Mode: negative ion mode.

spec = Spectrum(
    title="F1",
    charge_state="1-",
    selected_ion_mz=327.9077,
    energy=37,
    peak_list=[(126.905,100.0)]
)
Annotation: Reads as inorganic or metal-containing ion. It comes off at 0.5 min.

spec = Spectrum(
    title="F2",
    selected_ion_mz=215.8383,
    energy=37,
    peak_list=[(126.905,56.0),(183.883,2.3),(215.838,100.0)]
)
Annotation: Reads as inorganic or metal-containing ion. It comes off at 0.5 min.

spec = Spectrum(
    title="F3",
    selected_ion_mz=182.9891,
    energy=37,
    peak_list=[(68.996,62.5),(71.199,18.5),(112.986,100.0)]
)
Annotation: The ion is C3HF6O2-. It comes off at 0.6 min.
Annotated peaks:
  112.986: C2F3O2- (CHF3 lost)
  68.996: CF3-

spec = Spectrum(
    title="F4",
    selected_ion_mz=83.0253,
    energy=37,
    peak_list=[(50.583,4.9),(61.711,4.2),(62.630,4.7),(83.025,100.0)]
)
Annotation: Best ion formula, uncertain: C3H3N2O-. This scan alone may not settle the call. It comes off at 0.6 min.

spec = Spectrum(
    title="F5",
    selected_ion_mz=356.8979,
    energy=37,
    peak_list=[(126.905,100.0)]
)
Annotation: Reads as inorganic or metal-containing ion. It comes off at 0.6 min.

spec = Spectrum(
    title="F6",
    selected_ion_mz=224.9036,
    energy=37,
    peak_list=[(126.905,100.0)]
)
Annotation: Reads as inorganic or metal-containing ion. It comes off at 0.6 min.

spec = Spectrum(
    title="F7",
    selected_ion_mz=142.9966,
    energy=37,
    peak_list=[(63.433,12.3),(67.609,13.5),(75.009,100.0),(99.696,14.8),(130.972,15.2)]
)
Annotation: Tentatively Glycolic acid, O=C(O)CO (C2H4O3, [M-H+HCOONa]-). Another ion of the same compound would help confirm this. It comes off at 0.6 min.
Annotated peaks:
  75.009: C2H3O3- (CHNaO2 lost)

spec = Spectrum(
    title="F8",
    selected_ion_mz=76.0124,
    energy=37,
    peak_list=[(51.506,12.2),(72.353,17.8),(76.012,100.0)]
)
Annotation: The ion is C2H3O3-. What was isolated is the M+1 isotope of that ion. It comes off at 0.6 min.

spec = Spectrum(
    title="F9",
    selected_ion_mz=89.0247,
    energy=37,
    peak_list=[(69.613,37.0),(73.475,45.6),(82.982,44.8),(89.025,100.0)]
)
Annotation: The ion is C3H5O3-. This scan alone may not settle the call. Some main peaks are unassigned, so the spectrum may be mixed. It comes off at 0.7 min.

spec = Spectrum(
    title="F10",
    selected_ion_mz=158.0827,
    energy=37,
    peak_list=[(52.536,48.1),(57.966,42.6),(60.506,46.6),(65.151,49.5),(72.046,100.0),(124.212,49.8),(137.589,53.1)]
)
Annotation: The ion is C7H12NO3-. This scan alone may not settle the call. Some main peaks are unassigned, so the spectrum may be mixed. It comes off at 0.8 min.

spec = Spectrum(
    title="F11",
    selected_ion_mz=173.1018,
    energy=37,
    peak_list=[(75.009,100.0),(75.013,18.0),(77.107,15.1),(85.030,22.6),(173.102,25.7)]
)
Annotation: C8H14NO3-; most likely C8H15NO3 as [M-H]-. No structure assigned. What was isolated is the M+1 isotope of that ion. It comes off at 0.8 min.

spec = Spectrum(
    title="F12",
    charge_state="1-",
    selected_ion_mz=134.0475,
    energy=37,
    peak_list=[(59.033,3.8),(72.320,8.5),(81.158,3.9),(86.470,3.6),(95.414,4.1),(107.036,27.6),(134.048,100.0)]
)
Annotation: The ion is C5H4N5-. This scan alone may not settle the call. It comes off at 0.8 min.
Annotated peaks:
  134.048: C5H4N5- precursor
  107.036: C4H3N4- (HCN lost)

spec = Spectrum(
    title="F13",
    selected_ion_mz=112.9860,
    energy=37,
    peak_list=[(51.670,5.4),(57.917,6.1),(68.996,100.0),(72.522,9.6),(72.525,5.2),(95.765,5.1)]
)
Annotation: C2F3O2-; most likely C2HF3O2 as [M-H]-. No structure assigned. This scan alone may not settle the call. It comes off at 0.9 min.
Ranked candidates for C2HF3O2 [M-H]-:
  Trifluoroacetic acid, O=C(O)C(F)(F)F 0.43
  2,2-difluoro-2-hydroxyacetyl fluoride, O=C(F)C(O)(F)F 0.07
  3,3,4-trifluorodioxetane, FC1OOC1(F)F 0.03
  something else 0.47
Annotated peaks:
  68.996: CF3- (CO2 lost)

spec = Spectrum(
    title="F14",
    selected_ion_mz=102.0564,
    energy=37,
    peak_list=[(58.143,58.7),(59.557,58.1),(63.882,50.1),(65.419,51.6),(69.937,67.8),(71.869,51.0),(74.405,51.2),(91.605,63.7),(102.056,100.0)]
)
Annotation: The ion is C4H8NO2-. May be an in-source fragment. Some main peaks are unassigned, so the spectrum may be mixed. It comes off at 0.9 min.

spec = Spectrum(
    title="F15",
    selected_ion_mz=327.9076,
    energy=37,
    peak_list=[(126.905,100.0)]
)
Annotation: Reads as inorganic or metal-containing ion. It comes off at 0.9 min.

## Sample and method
Source: Mus musculus
MS platform: Thermo Q Exactive Plus Orbitrap
Treatment: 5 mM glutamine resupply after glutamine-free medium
Material: primary hepatocytes
Genotype: wild type
Time: 60 min after glutamine
Run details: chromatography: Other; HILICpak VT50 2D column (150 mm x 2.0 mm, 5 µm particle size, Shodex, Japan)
Dataset: GLS2KO vs WT mouse hepatocytes
